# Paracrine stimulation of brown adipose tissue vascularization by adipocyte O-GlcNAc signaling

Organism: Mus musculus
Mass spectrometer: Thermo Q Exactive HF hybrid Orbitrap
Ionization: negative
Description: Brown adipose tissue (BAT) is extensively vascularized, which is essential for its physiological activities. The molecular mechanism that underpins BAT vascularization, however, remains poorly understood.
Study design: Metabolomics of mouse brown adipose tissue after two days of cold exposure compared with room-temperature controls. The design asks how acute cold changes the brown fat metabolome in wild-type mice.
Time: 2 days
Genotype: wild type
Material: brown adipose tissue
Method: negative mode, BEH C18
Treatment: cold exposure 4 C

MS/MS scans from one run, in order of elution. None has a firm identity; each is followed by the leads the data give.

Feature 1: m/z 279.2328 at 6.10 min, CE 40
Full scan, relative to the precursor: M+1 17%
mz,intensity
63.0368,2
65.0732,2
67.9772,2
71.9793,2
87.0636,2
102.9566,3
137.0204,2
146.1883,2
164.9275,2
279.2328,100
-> Tentative composition C18H31O2-.

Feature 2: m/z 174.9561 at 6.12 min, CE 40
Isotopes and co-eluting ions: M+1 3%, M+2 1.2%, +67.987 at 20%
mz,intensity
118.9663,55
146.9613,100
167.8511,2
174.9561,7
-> Reads as inorganic or metal-containing ion. A better scan would help confirm this.

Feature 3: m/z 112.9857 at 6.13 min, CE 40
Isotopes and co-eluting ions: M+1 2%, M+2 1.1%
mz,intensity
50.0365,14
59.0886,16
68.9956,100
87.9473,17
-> [M-H]- of C2HF3O2; best candidate, uncertain: Trifluoroacetic acid, O=C(O)C(F)(F)F. Class: Carboxylic acids and derivatives.
Fragment ions: 68.9956: CF3- loss of CO2
Ranked candidates for C2HF3O2 [M-H]-: Trifluoroacetic acid, O=C(O)C(F)(F)F: 0.58; 2,2-difluoro-2-hydroxyacetyl fluoride, O=C(F)C(O)(F)F: 0.11; 3,3,4-trifluorodioxetane, FC1OOC1(F)F: 0.04; other: 0.27

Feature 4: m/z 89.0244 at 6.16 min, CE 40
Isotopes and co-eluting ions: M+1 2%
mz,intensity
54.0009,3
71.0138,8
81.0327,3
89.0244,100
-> Likely formula C3H6O3 ([M-H]-, ion C3H5O3-).
Fragment ions: 71.0138: C3H3O2- loss of H2O; 89.0244: precursor
Ranked candidates for C3H6O3 [M-H]-: Dihydroxyacetone, O=C(CO)CO: 0.30; Glyceraldehyde, O=CC(O)CO: 0.08; prop-2-ene-1,1,2-triol, C=C(O)C(O)O: 0.06; Methoxyacetic acid, COCC(=O)O: 0.05; Lactic acid, CC(O)C(=O)O: 0.05; other: 0.46

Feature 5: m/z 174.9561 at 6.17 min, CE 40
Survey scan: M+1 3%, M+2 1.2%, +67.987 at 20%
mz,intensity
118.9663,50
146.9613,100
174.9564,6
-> Reads as inorganic or metal-containing ion.

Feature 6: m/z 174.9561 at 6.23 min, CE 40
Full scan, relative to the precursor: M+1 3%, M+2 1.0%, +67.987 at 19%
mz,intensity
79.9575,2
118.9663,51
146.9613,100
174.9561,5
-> Reads as inorganic or metal-containing ion. A better scan would help confirm this.

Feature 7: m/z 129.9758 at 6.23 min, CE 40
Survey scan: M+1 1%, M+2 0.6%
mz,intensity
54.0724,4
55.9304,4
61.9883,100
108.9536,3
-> Reads as inorganic or metal-containing ion. A better scan would help confirm this.

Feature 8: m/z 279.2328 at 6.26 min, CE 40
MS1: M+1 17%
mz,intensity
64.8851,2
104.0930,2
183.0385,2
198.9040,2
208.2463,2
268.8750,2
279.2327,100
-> Tentative composition C18H31O2-.

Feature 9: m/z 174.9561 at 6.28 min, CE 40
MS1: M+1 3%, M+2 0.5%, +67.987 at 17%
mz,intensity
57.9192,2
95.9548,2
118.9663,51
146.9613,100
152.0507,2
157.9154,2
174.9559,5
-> Reads as inorganic or metal-containing ion. A better scan would help confirm this.

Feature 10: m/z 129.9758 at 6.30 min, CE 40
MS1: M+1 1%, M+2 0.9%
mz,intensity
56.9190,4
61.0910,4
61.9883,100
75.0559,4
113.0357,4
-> Reads as inorganic or metal-containing ion. A better scan would help confirm this.

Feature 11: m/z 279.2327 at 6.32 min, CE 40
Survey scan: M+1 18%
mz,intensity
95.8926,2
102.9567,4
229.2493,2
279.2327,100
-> Tentative composition C18H31O2-.

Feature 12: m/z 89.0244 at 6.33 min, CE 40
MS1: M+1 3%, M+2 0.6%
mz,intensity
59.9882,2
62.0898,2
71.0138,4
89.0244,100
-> Likely formula C3H6O3 ([M-H]-, ion C3H5O3-).

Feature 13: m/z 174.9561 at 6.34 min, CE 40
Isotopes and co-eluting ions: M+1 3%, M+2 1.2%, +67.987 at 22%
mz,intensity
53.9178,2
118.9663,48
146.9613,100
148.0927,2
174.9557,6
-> Reads as inorganic or metal-containing ion. A better scan would help confirm this.

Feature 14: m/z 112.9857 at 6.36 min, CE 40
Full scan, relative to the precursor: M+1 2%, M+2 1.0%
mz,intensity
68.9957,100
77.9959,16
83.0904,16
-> [M-H]- of C2HF3O2; best candidate, uncertain: Trifluoroacetic acid, O=C(O)C(F)(F)F. Class: Carboxylic acids and derivatives.
Fragment ions: 68.9957: CF3- loss of CO2
Ranked candidates for C2HF3O2 [M-H]-: Trifluoroacetic acid, O=C(O)C(F)(F)F: 0.60; 2,2-difluoro-2-hydroxyacetyl fluoride, O=C(F)C(O)(F)F: 0.13; 3,3,4-trifluorodioxetane, FC1OOC1(F)F: 0.05; other: 0.22

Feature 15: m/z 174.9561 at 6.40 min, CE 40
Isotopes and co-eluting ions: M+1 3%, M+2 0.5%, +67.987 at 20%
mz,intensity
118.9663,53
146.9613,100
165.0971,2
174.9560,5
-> Reads as inorganic or metal-containing ion. A better scan would help confirm this.

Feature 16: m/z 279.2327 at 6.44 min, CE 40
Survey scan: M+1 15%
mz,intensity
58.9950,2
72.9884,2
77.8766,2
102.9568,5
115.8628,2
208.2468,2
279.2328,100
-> Tentative composition C18H31O2-.

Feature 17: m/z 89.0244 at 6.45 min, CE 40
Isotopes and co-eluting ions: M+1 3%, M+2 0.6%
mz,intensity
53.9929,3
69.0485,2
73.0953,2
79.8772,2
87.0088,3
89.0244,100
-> Likely formula C3H6O3 ([M-H]-, ion C3H5O3-).

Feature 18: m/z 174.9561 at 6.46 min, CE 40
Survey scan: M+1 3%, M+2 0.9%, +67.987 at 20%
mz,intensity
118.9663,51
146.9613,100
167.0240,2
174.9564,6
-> Reads as inorganic or metal-containing ion. A better scan would help confirm this.

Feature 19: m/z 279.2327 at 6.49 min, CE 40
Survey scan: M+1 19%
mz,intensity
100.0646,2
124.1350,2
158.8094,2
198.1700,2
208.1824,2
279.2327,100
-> Tentative composition C18H31O2-.

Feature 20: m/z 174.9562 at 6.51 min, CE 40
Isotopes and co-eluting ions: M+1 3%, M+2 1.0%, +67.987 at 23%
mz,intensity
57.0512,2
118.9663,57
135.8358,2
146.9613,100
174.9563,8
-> Reads as inorganic or metal-containing ion. A better scan would help confirm this.

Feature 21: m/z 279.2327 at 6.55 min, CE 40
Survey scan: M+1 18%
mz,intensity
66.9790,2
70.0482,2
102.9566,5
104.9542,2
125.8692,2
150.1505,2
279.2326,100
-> Tentative composition C18H31O2-.

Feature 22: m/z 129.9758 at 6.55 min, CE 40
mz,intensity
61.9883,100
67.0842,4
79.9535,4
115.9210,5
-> Reads as inorganic or metal-containing ion. A better scan would help confirm this.

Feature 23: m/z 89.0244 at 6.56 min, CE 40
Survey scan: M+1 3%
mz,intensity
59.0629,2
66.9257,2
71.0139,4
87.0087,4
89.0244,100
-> Composition C3H5O3-; not identified further.

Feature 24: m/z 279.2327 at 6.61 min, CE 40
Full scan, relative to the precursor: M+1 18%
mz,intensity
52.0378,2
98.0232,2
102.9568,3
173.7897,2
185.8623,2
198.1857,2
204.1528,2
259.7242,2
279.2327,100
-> Tentative composition C18H31O2-.

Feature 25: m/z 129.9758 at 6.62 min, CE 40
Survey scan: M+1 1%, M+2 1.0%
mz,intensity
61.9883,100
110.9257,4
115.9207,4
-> Reads as inorganic or metal-containing ion. A better scan would help confirm this.

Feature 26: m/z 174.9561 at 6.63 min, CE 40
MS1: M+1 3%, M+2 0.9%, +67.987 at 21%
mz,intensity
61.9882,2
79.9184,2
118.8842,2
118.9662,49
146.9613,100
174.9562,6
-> Reads as inorganic or metal-containing ion.

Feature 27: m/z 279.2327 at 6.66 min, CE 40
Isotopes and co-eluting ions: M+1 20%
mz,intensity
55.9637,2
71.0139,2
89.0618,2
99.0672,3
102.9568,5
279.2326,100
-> Tentative composition C18H31O2-.

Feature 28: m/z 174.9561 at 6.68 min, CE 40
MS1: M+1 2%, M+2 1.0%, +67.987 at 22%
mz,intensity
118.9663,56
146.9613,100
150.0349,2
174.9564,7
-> Reads as inorganic or metal-containing ion. A better scan would help confirm this.

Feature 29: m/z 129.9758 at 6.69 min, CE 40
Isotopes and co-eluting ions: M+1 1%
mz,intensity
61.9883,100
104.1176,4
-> Reads as inorganic or metal-containing ion. A better scan would help confirm this.
